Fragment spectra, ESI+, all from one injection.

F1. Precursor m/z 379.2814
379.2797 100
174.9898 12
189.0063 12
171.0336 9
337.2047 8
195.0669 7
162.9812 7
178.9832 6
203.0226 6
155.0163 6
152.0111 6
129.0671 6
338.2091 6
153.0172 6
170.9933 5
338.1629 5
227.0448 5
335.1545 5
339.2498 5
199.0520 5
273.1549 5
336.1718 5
Ion formula probably C21H40NaO4+. Another ion of the same compound would help confirm this. It comes off at 486 s.

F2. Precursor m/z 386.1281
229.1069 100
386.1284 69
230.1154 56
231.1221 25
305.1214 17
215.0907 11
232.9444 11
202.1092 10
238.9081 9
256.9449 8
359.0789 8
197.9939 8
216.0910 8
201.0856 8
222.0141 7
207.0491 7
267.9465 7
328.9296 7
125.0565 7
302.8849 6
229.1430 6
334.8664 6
Composition C18H20N5O3S+; not identified further. A better scan would help confirm this. It comes off at 321 s.

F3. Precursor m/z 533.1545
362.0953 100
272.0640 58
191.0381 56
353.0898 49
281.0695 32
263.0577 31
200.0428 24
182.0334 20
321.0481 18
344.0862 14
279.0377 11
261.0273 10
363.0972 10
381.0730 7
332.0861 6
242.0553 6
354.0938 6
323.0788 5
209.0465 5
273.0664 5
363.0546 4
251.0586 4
Precursor loses C6H12O6 to 353.0898. Candidate ion formulas, none certain: C20H29N4O11S+ (95% of fragment height). It comes off at 22 s.

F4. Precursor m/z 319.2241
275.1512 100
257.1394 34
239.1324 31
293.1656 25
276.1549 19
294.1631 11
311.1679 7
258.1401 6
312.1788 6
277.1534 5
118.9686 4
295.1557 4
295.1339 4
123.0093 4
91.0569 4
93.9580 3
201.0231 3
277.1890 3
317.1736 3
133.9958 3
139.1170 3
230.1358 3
Ion formula probably C18H32NaO3+. Another ion of the same compound would help confirm this. Some main peaks are unassigned, so the spectrum may be mixed. It comes off at 418 s.

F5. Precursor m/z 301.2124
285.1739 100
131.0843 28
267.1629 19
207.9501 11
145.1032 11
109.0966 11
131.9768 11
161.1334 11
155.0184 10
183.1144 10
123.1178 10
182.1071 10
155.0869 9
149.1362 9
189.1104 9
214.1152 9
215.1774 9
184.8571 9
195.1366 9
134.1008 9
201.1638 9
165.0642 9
Ion formula probably C18H30NaO2+. A better scan would help confirm this. Some main peaks are unassigned, so the spectrum may be mixed. It comes off at 462 s.

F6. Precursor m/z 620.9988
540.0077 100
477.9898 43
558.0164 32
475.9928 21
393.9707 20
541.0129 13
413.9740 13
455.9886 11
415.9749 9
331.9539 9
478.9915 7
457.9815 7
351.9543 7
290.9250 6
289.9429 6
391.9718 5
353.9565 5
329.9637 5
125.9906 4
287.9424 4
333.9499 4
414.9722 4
Reads as inorganic or metal-containing ion. Estimated probability 0.80. It comes off at 186 s.

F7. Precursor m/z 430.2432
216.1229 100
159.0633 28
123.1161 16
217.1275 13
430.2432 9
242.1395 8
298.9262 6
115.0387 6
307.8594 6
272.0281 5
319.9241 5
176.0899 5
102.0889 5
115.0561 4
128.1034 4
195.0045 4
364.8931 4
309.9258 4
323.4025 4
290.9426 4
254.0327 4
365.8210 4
Ion formula probably C21H36NO8+. A better scan would help confirm this. Estimated probability 0.80. It comes off at 205 s.
Peak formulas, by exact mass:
  115.0387 C5H7O3+
  123.1161 C9H15+
  216.1229 C10H18NO4+
  242.1395 C12H20NO4+ (loss of C9H16O4)
  430.2432 C21H36NO8+ (precursor)

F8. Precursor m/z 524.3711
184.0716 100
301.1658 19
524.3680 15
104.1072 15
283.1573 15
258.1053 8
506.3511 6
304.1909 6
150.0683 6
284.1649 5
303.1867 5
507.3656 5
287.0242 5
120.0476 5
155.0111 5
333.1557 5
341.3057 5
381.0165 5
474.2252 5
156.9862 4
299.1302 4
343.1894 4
Composition C26H55NO7P+; not identified further. It comes off at 430 s.

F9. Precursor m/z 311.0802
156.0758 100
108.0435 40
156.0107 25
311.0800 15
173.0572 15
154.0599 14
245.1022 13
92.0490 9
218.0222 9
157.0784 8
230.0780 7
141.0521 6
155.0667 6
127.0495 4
Tentatively Sulfadimethoxine, COc1cc(NS(=O)(=O)c2ccc(N)cc2)nc(OC)n1 (C12H14N4O4S, [M+H]+). Likely class: Benzene and substituted derivatives. A better scan would help confirm this. Estimated probability 0.54. It comes off at 231 s.
Peak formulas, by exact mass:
  92.0490 C6H6N+
  108.0435 C6H6NO+
  156.0107 C6H6NO2S+ (loss of C6H9N3O2)
  156.0758 C6H10N3O2+ (loss of C6H5NO2S)
  218.0222 C6H8N3O4S+ (loss of C6H7N)
  245.1022 C12H13N4O2+ (loss of H2O2S)
  311.0800 C12H15N4O4S+ (precursor)
Structure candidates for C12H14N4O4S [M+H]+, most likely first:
  Sulfadimethoxine, COc1cc(NS(=O)(=O)c2ccc(N)cc2)nc(OC)n1 (0.54)
  Sulfadoxine, COc1ncnc(NS(=O)(=O)c2ccc(N)cc2)c1OC (0.11)
  sulphamoprine, COc1cc(OC)nc(NS(=O)(=O)c2ccc(N)cc2)n1 (0.04)
  none of these (0.31)

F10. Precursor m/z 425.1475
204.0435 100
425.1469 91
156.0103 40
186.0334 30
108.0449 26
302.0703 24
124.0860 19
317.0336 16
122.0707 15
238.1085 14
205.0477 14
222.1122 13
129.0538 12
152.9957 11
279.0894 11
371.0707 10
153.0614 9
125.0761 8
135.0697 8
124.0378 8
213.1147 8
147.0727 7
Ion formula probably C18H25N4O6S+. Estimated probability 0.72. It comes off at 155 s.
Peak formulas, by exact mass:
  108.0449 C6H6NO+
  122.0707 C6H8N3+
  124.0860 C6H10N3+
  129.0538 C6H9O3+
  152.9957 C2H5N2O4S+
  156.0103 C4H4N4OS+•
  222.1122 C12H16NO3+
  238.1085 C12H16NO4+ (loss of C6H9N3O2S)
  279.0894 C11H19O6S+ (loss of C7H6N4)
  302.0703 C12H16NO6S+ (loss of C6H9N3)
  317.0336 C15H11NO5S+•
  425.1469 C18H25N4O6S+ (precursor)
Structure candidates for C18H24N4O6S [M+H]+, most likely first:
  Cc1cc(C)nc(NS(=O)(=O)c2ccc(NC3OC(C)C(O)C(O)C3O)cc2)n1 (in silico) (0.15)
  none of these (0.85)

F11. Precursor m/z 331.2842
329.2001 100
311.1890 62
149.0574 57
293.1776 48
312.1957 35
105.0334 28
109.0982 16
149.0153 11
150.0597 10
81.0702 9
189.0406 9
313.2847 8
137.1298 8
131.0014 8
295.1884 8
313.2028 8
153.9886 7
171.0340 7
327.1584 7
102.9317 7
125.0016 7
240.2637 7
Composition C19H39O4+; not identified further. A better scan would help confirm this. Some main peaks are unassigned, so the spectrum may be mixed. It comes off at 472 s.

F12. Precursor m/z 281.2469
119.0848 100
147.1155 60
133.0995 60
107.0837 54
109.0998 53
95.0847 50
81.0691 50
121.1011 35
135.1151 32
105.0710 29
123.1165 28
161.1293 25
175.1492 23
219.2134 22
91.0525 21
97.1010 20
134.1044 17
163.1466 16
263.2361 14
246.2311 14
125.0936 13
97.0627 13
Composition C18H33O2+; not identified further. A better scan would help confirm this. It comes off at 484 s.

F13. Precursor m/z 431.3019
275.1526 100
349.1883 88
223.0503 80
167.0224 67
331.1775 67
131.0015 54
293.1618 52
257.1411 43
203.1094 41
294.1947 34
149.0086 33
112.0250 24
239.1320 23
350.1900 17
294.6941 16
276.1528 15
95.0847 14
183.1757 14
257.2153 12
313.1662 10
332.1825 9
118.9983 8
Fragments with one fitting formula: 95.0847 C7H11+. It comes off at 387 s.

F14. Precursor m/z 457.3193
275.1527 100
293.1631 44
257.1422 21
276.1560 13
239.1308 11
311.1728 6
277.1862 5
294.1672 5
Candidate ion formulas, none certain: C24H46N2O4P+ (65% of fragment height). If right, neutral C24H45N2O4P, [M+H]+. Under C24H46N2O4P+: peaks explained: 293.1631 C12H26N2O4P+, 275.1527 C12H24N2O3P+. It comes off at 416 s.

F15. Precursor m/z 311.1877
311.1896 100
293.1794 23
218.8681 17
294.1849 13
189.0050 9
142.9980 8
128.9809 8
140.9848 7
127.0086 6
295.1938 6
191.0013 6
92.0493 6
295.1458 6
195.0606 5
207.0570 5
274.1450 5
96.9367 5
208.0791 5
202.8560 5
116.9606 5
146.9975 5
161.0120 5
Fragments with one fitting formula: 142.9980 C5H3O5+, 92.0493 C6H6N+. It comes off at 475 s.

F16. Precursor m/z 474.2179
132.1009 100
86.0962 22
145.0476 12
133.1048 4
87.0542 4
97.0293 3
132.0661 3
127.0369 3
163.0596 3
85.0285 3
Ion formula probably C18H36NO13+. Another ion of the same compound would help confirm this. It comes off at 22 s.

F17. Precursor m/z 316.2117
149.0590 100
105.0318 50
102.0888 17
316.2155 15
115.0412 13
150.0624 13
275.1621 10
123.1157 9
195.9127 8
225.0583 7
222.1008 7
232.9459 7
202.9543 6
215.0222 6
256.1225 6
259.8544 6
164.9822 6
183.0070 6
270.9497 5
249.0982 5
C16H30NO5+; most likely C16H29NO5 as [M+H]+. No structure assigned. A better scan would help confirm this. Estimated probability 0.83. It comes off at 139 s.
Peak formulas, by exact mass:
  115.0412 C8H5N+•
  149.0590 C9H9O2+ (loss of C7H21NO3)
  316.2155 C16H30NO5+ (precursor)
Structure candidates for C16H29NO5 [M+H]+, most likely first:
  COC(=O)CCC(=O)OCCN1C(C)(C)CC(O)CC1(C)C (0.17)
  COC(=O)CCC(=O)OC1CC(C)(C)N(CCO)C(C)(C)C1 (in silico) (0.04)
  none of these (0.79)

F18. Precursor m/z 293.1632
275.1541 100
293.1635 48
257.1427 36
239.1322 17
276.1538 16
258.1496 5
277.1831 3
Precursor loses 2 H2O to 257.1427, 3 H2O to 239.1322. It comes off at 421 s.

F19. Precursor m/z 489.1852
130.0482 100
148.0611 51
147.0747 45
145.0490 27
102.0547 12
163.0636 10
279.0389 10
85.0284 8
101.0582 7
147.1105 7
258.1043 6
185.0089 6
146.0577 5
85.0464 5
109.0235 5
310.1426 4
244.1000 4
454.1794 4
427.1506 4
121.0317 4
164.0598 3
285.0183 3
Fragments with one fitting formula: 102.0547 C4H8NO2+, 85.0284 C4H5O2+. It comes off at 27 s.

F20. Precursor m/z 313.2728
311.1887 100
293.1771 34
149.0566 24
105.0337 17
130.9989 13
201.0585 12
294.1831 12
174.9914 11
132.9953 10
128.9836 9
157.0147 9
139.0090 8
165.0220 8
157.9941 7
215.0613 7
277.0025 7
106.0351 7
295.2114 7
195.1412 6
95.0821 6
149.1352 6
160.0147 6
Ion formula probably C19H37O3+. Another ion of the same compound would help confirm this. Some main peaks are unassigned, so the spectrum may be mixed. It comes off at 474 s.

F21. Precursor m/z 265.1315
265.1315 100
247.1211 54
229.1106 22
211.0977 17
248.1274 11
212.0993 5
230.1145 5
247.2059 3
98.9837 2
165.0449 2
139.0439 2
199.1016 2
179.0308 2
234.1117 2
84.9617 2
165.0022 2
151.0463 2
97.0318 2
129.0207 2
Precursor loses H2O to 247.1211, 2 H2O to 229.1106. Candidate ion formulas, none certain: C10H22N2O4P+ (58% of fragment height). If right, neutral C10H21N2O4P, [M+H]+. Under C10H22N2O4P+: fragments: 247.1211 C10H20N2O3P+, 98.9837 H4O4P+. It comes off at 368 s.

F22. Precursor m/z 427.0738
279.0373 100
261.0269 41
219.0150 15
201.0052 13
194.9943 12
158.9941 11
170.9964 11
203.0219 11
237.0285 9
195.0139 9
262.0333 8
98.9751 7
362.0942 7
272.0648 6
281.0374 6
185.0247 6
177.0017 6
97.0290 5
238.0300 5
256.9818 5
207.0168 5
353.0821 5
Fragments with one fitting formula: 97.0290 C5H5O2+. Candidate ion formulas, none certain: C16H19N4O6S2+ (96% of fragment height). It comes off at 33 s.

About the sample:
Species: Homo sapiens
MS platform: maXis
Study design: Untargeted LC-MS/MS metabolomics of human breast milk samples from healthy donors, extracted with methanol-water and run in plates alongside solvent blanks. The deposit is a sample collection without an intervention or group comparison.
Method: positive ESI, C18 RP-UPLC, maXis Impact, 10 uL injection
Extract: methanol-water (4:1)
Clinical group: healthy
Material: breast milk
